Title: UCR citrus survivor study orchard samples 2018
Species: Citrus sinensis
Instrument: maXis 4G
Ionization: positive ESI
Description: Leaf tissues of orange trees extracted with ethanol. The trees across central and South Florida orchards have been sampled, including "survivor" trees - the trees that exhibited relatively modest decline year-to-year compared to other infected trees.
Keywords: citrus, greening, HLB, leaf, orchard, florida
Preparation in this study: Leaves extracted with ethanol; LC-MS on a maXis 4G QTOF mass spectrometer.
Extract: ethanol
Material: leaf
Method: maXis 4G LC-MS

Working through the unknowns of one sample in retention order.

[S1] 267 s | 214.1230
115.054 [11] "C9H7+ (C5H9NO lost)"
142.065 [209] "C10H8N+ (C4H8O lost)"
143.071 [66]
144.078 [13]
160.076 [11] "C10H10NO+ (C4H6 lost)"
167.072 [19]
168.076 [7]
170.095 [5]
172.077 [18]
180.080 [35]
181.089 [241] "C13H11N+•"
182.092 [30]
195.102 [10]
196.111 [83]
197.113 [12]
214.123 [1000] "C14H16NO+ (precursor)"
ID: Likely formula C14H15NO ([M+H]+, ion C14H16NO+). This scan alone may not settle the call. (p = 0.76)

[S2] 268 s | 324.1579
77.039 [13]
105.034 [1000] "C7H5O+"
106.036 [50]
121.065 [13]
123.043 [13]
130.069 [11]
132.080 [22]
142.081 [11]
143.083 [11]
145.053 [12]
146.057 [11]
159.104 [12]
160.076 [32]
185.094 [23]
187.112 [20]
202.123 [74] "C13H16NO+"
266.151 [12]
268.135 [10]
284.093 [14]
324.158 [751] "C18H23NNaO3+ (precursor)"
ID: Likely formula C18H23NO3 ([M+Na]+, ion C18H23NNaO3+). This ion alone may not settle the call. (p = 0.72)

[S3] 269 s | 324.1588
77.039 [17]
85.028 [18]
105.033 [1000] "C7H5O+"
106.038 [34]
121.065 [35]
134.061 [16]
159.081 [18]
160.077 [51]
171.081 [33]
172.090 [36]
187.112 [96] "C13H15O+"
188.116 [22]
189.095 [21]
194.105 [16]
202.122 [102] "C13H16NO+"
242.116 [25]
266.157 [18]
282.111 [17]
284.093 [20]
308.164 [77]
309.174 [33]
324.157 [264] "C20H22NO3+ (precursor)"
ID: Tentative composition C20H22NO3+. (p = 0.52)

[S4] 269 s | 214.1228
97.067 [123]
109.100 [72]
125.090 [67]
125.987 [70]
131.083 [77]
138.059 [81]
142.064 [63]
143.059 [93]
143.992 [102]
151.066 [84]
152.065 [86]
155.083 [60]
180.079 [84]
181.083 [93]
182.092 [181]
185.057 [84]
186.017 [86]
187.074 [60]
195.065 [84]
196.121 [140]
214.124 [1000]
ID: Tentative composition C14H16NO+. This scan alone may not settle the call.

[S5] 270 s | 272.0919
127.114 [8]
168.044 [13]
172.075 [7] "C11H10NO+"
200.069 [14]
202.081 [21]
202.128 [8]
214.051 [44]
221.128 [8]
228.065 [47] "C13H10NO3+ (C2H4O lost)"
229.073 [154] "C13H11NO3+•"
230.075 [33]
231.053 [7]
241.112 [8]
244.099 [10]
245.075 [8]
251.906 [9]
256.131 [15]
257.069 [102] "C14H11NO4+•"
258.070 [18]
259.046 [12]
270.114 [9]
272.093 [1000] "C15H14NO4+ (precursor)"
ID: The ion is C15H14NO4+. This scan alone may not settle the call. (p = 0.95).
Structure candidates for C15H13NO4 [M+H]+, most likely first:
- 1-hydroxy-5,7-dimethoxy-10H-acridin-9-one, COc1cc(OC)c2[nH]c3cccc(O)c3c(=O)c2c1 (0.05)
- Pummeline, COc1cc(O)c2c(=O)c3ccc(O)cc3n(C)c2c1 (0.04)
- 3,6-dimethoxy-2-methyl-9H-carbazole-1,4-dione, COC1=C(C)C(=O)c2[nH]c3ccc(OC)cc3c2C1=O (0.03)
- something else (0.88)

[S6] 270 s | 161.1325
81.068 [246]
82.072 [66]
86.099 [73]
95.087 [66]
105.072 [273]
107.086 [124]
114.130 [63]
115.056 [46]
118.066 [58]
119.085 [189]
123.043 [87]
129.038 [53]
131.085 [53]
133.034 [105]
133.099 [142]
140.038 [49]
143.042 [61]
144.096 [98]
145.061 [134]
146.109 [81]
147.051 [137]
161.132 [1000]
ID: Tentative composition C12H17+.

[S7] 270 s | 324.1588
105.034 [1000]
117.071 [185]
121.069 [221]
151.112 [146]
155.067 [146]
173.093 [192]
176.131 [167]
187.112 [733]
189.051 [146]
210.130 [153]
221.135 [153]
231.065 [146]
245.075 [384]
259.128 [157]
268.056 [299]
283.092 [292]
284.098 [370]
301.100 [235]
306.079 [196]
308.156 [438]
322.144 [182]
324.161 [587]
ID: Tentative composition C20H22NO3+. This scan alone may not settle the call.

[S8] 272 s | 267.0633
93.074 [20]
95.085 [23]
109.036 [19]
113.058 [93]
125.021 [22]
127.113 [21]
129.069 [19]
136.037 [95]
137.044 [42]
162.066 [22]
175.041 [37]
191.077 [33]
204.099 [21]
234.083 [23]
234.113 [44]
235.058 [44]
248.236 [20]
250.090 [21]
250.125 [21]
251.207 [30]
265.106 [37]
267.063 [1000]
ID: The ion is C14H12NaO4+. This ion alone may not settle the call.

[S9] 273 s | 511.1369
245.082 [22]
267.064 [1000] "C14H12NaO4+"
268.068 [148]
269.069 [16]
285.074 [149] "C14H14NaO5+"
286.076 [34]
395.096 [23]
ID: Tentative composition C28H24NaO8+. (p = 0.67)

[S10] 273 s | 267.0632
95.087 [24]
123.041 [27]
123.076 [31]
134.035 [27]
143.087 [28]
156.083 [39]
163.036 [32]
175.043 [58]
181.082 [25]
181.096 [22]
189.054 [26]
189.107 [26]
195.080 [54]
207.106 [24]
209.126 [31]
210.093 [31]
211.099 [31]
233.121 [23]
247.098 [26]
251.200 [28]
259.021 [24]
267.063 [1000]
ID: The ion is C14H12NaO4+. This ion alone may not settle the call.

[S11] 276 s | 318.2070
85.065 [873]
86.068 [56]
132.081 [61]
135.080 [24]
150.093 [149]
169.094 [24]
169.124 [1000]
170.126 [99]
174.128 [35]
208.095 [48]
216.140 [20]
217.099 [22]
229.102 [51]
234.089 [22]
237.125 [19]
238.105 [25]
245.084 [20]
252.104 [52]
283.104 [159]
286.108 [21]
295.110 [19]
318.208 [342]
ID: Fragments with one fitting formula: 132.081 C9H10N+, 85.065 C5H9O+. No formula scored well. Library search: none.

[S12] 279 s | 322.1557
91.053 [12]
106.064 [19]
116.050 [60] "C8H6N+"
134.060 [1000] "C8H8NO+"
135.063 [106]
137.059 [27]
171.094 [43]
177.100 [12]
189.101 [93] "C11H13N2O+"
190.106 [27]
198.129 [10]
205.096 [21]
211.099 [16]
239.091 [12]
243.125 [18]
271.119 [19]
272.120 [11]
281.081 [24]
322.155 [129] "C19H20N3O2+ (precursor)"
ID: Likely formula C19H19N3O2 ([M+H]+, ion C19H20N3O2+). This scan alone may not settle the call. (p = 0.91)

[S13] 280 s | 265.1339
77.038 [25]
86.023 [269]
104.038 [18]
105.034 [51] "C7H5O+"
106.038 [15]
115.055 [16]
117.071 [14]
121.027 [31]
122.059 [32]
131.049 [18]
143.072 [50]
144.053 [15]
144.081 [1000] "C10H10N+"
145.083 [123]
149.049 [28]
180.066 [419]
181.068 [46]
230.094 [14]
233.081 [19]
248.105 [54]
249.116 [22]
265.134 [149] "C17H17N2O+ (precursor)"
ID: Tentatively N-[2-(1H-indol-3-yl)ethyl]benzamide, O=C(NCCc1c[nH]c2ccccc12)c1ccccc1 (C17H16N2O, [M+H]+). (p = 0.68).
Structure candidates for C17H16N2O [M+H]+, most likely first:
- N-[2-(1H-indol-3-yl)ethyl]benzamide, O=C(NCCc1c[nH]c2ccccc12)c1ccccc1 (0.68)
- 2-[2-(1H-indol-3-yl)ethyliminomethyl]phenol, Oc1ccccc1C=NCCc1c[nH]c2ccccc12 (0.05)
- something else (0.27)

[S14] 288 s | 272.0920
146.071 [24]
158.058 [11]
172.075 [17] "C11H10NO+"
186.053 [18]
202.090 [28]
203.083 [21]
211.061 [19]
212.066 [16]
214.051 [82]
226.086 [21] "C14H12NO2+ (CH2O2 lost)"
227.064 [21]
228.063 [50]
229.073 [148] "C13H11NO3+•"
230.069 [14]
239.057 [31]
241.073 [37] "C14H11NO3+•"
242.047 [37]
256.060 [63]
257.069 [324] "C14H11NO4+•"
258.070 [48]
259.090 [11]
272.092 [1000] "C15H14NO4+ (precursor)"
ID: Likely formula C15H13NO4 ([M+H]+, ion C15H14NO4+). This scan alone may not settle the call. (p = 0.86).
Structure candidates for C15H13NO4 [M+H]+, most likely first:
- 6,8-dimethoxy-3-methyl-9H-carbazole-1,4-dione, COc1cc(OC)c2[nH]c3c(c2c1)C(=O)C(C)=CC3=O (0.13)
- 8-hydroxy-3,7-dimethoxy-4-methylindeno[1,2-b]pyridin-5-one, COc1cc2c(cc1O)-c1ncc(OC)c(C)c1C2=O (0.07)
- 5,7-dimethoxy-3-methyl-9H-carbazole-1,4-dione, COc1cc(OC)c2c3c([nH]c2c1)C(=O)C=C(C)C3=O (0.05)
- COC1=C(OC)C2=C3NC=CC(C)=C3C(=O)C2=CC1=O (0.05)
- something else (0.70)

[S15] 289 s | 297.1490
81.072 [20]
95.087 [24]
109.102 [33]
121.104 [46]
123.119 [54]
127.918 [17]
147.045 [130] "C9H7O2+"
175.039 [1000] "C10H7O3+"
176.044 [128]
189.056 [32]
199.041 [25]
203.070 [23]
215.071 [31]
228.100 [19]
241.057 [17]
241.087 [62] "C15H13O3+ (C4H8 lost)"
255.101 [27]
264.088 [27]
268.105 [17]
273.090 [31]
282.093 [169]
297.148 [211] "C19H21O3+ (precursor)"
ID: The ion is C19H21O3+. This scan alone may not settle the call. (p = 0.93)

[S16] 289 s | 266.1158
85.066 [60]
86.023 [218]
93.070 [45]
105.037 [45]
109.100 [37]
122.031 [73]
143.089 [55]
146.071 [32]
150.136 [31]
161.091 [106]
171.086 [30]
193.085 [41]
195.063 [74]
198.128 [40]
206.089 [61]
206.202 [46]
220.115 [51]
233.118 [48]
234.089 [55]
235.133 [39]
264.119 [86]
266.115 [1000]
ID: The ion is C15H17NNaO2+. This ion alone may not settle the call.

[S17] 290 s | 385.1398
83.049 [28]
92.050 [16]
120.044 [1000] "C7H6NO+"
121.028 [35]
121.047 [78]
131.049 [36]
138.055 [139] "C7H8NO2+"
139.059 [19]
150.055 [23]
158.096 [16]
159.080 [21]
166.050 [174] "C8H8NO3+"
172.076 [18]
184.075 [64]
190.086 [20]
202.088 [54]
212.071 [16]
220.098 [312] "C12H14NO3+"
221.100 [36]
248.093 [35]
367.132 [14]
385.140 [99] "C20H21N2O6+ (precursor)"
ID: Likely formula C20H20N2O6 ([M+H]+, ion C20H21N2O6+). (p = 0.86)

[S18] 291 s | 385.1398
83.049 [34]
120.044 [1000] "C7H6NO+"
121.048 [100]
131.048 [49] "C9H7O+"
131.085 [23]
138.056 [197] "C7H8NO2+"
158.099 [23]
159.081 [23]
166.050 [157] "C8H8NO3+"
172.075 [28]
184.073 [38]
185.079 [26]
190.084 [17]
202.088 [50]
203.084 [22]
220.097 [315] "C12H14NO3+"
221.102 [55]
230.085 [16]
248.095 [48]
367.129 [37]
383.234 [18]
385.139 [141] "C20H21N2O6+ (precursor)"
ID: Likely formula C20H20N2O6 ([M+H]+, ion C20H21N2O6+). (p = 0.85)

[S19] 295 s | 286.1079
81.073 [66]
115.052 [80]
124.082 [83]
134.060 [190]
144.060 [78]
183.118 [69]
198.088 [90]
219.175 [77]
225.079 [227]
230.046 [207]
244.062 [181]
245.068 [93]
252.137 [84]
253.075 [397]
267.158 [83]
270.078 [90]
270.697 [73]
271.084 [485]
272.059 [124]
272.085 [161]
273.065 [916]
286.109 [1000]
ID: Tentative composition C16H16NO4+.

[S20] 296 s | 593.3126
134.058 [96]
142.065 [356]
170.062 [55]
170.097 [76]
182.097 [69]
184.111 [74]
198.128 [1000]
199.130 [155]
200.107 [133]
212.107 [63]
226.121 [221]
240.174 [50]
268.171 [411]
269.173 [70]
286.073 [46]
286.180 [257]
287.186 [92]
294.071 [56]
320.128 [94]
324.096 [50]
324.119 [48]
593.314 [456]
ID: Fragments with one fitting formula: 170.097 C12H12N+, 142.065 C10H8N+. No formula scored well. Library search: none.

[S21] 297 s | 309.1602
81.071 [36]
121.067 [32]
125.061 [32]
134.061 [73]
135.043 [1000] "C8H7O2+"
136.047 [57]
144.081 [622] "C10H10N+"
145.086 [85]
166.088 [43]
169.998 [35]
191.080 [49]
193.082 [33]
195.062 [31]
236.062 [39]
243.118 [56]
249.174 [34]
251.136 [37]
257.068 [61]
272.090 [116]
273.093 [32]
307.155 [39]
309.157 [224] "C19H21N2O2+ (precursor)"
ID: Tentative composition C19H21N2O2+. This scan alone may not settle the call. (p = 0.78)

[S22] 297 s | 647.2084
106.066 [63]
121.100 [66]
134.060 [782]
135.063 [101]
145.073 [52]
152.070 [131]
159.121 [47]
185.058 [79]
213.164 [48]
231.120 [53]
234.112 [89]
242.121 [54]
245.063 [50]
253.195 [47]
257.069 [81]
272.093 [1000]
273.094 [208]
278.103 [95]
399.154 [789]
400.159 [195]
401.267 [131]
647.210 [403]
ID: Fragments with one fitting formula: 134.060 C8H8NO+, 106.066 C7H8N+. No formula scored well. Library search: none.
